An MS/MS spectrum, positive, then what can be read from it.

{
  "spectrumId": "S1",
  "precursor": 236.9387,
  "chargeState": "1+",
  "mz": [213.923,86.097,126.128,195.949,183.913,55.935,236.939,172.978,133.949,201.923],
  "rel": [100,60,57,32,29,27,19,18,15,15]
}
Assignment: Reads as inorganic or metal-containing ion. RT = 331 s

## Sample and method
Species: Mus musculus
Instrument: Q Exactive
Preparation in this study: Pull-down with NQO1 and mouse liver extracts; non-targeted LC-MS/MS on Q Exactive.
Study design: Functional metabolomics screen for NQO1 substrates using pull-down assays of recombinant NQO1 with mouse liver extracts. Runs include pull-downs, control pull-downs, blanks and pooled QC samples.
Material: liver extract
Data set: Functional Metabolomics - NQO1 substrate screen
Tags: Functional Metabolomics, NQO1, Non-targeted LC-MS/MS, Pull-down
Accession: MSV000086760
